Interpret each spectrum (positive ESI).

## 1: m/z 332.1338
strong (>30%): 85.0285 [C4H5O2+] 127.0390 [C6H7O3+] 145.0496 [C6H9O4+] 153.0546 [C8H9O3+]
medium (5-30%): 69.0338 [C4H5O+] 91.0390 [C3H7O3+] 97.0285 [C5H5O2+] 107.0492 [C7H7O+] 109.0285 [C6H5O2+] 135.0438 [C8H7O2+] 185.1649
weak (<5%): 61.0287 [C2H5O2+] 99.0442 [C5H7O2+] 163.0601 173.0599 180.0870 219.0654
ID: Tentatively O=C(O)Cc1ccc(OC2OC(CO)C(O)C(O)C2O)cc1 or a related isomer (C14H18O8, [M+NH4]+). Class: Organooxygen compounds. Observed at 175 s.
Chance of each structure for C14H18O8 [M+NH4]+: O=C(O)Cc1ccc(OC2OC(CO)C(O)C(O)C2O)cc1 (25%) | O=C(Cc1ccc(O)cc1)OC1OC(CO)C(O)C(O)C1O (in silico) (5%) | 2-Hydroxyphenylacetic acid O-b-glucoside, O=C(O)Cc1ccccc1OC1OC(CO)C(O)C(O)C1O (4%) | Mandelic acid O-Glucopyranoside, O=C(O)C(OC1OC(CO)C(O)C(O)C1O)c1ccccc1 (4%) | other (62%)

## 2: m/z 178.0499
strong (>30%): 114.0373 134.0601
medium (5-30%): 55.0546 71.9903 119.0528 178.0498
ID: Ion C9H8NO3+, likely [M+H]+ of C9H7NO3; structure open. Some main peaks are unassigned, so the spectrum may be mixed. Observed at 177 s.

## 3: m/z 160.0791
strong (>30%): 67.0543 [C5H7+] 96.0808 [C6H10N+] 160.0790 [precursor]
medium (5-30%): 61.0108 [C2H5S+] 65.0057 [CH5OS+] 69.0700 [C5H9+] 70.0652 [C4H8N+] 79.0542 [C6H7+] 95.0492 [C6H7O+] 115.0576 [C6H11S+]
weak (<5%): 112.0757 143.0525
ID: [M+H]+ of C7H13NOS; best candidate, uncertain: 6-methylsulfinylhexanenitrile, C[S+]([O-])CCCCCC#N. Observed at 184 s.
Chance of each structure for C7H13NOS [M+H]+: 6-methylsulfinylhexanenitrile, C[S+]([O-])CCCCCC#N (58%) | 6-(methylthio)hexanenitrile oxide, CSCCCCCC#[N+][O-] (9%) | other (33%)

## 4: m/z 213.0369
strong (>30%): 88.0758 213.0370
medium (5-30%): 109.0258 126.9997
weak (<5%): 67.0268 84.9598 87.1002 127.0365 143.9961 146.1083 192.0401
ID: Ion C7H10NaO6+, likely [M+Na]+ of C7H10O6; structure open. Observed at 179 s.

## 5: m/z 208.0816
strong (>30%): 87.0441 [C4H7O2+]
medium (5-30%): 69.0699 [C5H9+] 84.9597
weak (<5%): 125.9865 143.9968
ID: Ion C7H14NO6+, likely [M+NH4]+ of C7H10O6; structure open. Class: Carboxylic acids and derivatives. Observed at 182 s.

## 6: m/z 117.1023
strong (>30%): 72.0445 [C3H6NO+] 74.0965 [C4H12N+] 100.0757 [C5H10NO+] 117.1023 [precursor]
ID: Likely 1,1-diethylurea, CCN(CC)C(N)=O (C5H12N2O, [M+H]+). Observed at 185 s.
Chance of each structure for C5H12N2O [M+H]+: 1,1-diethylurea, CCN(CC)C(N)=O (75%) | other (25%)

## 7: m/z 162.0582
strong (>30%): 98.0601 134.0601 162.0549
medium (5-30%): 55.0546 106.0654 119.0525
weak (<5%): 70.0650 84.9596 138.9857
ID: Small ions: 98.0601 C5H8NO+, 55.0546 C4H7+. No confident formula. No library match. Observed at 175 s.

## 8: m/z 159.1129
strong (>30%): 88.0757 [C4H10NO+]
medium (5-30%): 55.9347 114.0550 [C5H8NO2+] 114.9716 128.9508 135.9455 146.9613 153.9561 159.1128 [precursor]
weak (<5%): 70.0653 125.9612
ID: Likely N-ethylmorpholine-4-carboxamide, CCNC(=O)N1CCOCC1 (C7H14N2O2, [M+H]+). Class: Oxazinanes. Observed at 174 s.
Chance of each structure for C7H14N2O2 [M+H]+: N-ethylmorpholine-4-carboxamide, CCNC(=O)N1CCOCC1 (74%) | other (26%)

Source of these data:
Sample origin: Arabidopsis thaliana
MS platform: Q Exactive
Genotype: tt4-2 mutant expressing kava SPS2
Data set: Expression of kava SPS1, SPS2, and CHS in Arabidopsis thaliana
Tags: kava, Piper methysticum
Accession: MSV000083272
